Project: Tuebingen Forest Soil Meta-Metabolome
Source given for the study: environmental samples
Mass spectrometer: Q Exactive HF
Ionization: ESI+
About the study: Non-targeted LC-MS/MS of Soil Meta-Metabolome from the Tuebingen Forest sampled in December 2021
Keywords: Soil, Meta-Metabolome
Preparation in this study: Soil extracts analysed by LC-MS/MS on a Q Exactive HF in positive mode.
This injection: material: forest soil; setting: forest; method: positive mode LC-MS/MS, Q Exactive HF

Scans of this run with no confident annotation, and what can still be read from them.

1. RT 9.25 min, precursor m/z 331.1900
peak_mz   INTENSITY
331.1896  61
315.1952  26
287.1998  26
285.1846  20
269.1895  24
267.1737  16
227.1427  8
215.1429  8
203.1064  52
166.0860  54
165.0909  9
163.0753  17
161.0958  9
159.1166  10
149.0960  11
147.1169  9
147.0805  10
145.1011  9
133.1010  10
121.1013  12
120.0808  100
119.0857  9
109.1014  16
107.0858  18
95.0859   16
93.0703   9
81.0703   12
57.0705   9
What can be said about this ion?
Neutral losses: CO2 to 287.1998, CH2O2 to 285.1846, CH2O2 + H2O to 267.1737. Fragments with one fitting formula: 161.0958 C11H13O+, 120.0808 C8H10N+, 119.0857 C9H11+, 109.1014 C8H13+, 107.0858 C8H11+, 95.0859 C7H11+, 93.0703 C7H9+, 81.0703 C6H9+. Formula: undetermined. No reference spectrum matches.

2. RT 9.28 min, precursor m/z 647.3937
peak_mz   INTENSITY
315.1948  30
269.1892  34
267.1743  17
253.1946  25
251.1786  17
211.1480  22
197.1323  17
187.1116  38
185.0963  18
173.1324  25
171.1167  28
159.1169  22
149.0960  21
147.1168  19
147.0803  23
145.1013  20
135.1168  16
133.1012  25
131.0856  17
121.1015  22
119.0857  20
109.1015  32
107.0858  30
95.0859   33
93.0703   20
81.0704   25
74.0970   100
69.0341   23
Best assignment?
Best ion formula, uncertain: C40H55O7+. This ion alone may not settle the call. (p = 0.67).
Peak assignments: 315.1948 C20H27O3+; 269.1892 C19H25O+; 267.1743 C19H23O+; 253.1946 C19H25+; 251.1786 C19H23+; 211.1480 C16H19+; 197.1323 C15H17+; 187.1116 C13H15O+; 185.0963 C13H13O+; 147.0803 C10H11O+; 119.0857 C9H11+; 109.1015 C8H13+; 107.0858 C8H11+; 95.0859 C7H11+; 93.0703 C7H9+; 81.0704 C6H9+; 69.0341 C4H5O+

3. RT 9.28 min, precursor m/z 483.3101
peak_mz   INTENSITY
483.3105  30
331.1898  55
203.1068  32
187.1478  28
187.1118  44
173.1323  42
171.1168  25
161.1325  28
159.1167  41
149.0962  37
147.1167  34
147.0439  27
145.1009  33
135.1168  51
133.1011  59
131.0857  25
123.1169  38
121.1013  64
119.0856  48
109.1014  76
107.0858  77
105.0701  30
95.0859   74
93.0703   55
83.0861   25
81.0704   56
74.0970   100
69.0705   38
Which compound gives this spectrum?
Best ion formula, uncertain: C30H43O5+. This ion alone may not settle the call. (p = 0.70).
Peak assignments: 483.3105 C30H43O5+ precursor; 331.1898 C20H27O4+; 203.1068 C13H15O2+; 187.1478 C14H19+; 187.1118 C13H15O+; 161.1325 C12H17+; 147.0439 C9H7O2+; 123.1169 C9H15+; 119.0856 C9H11+; 109.1014 C8H13+; 107.0858 C8H11+; 105.0701 C8H9+; 95.0859 C7H11+; 93.0703 C7H9+; 83.0861 C6H11+; 81.0704 C6H9+; 69.0705 C5H9+
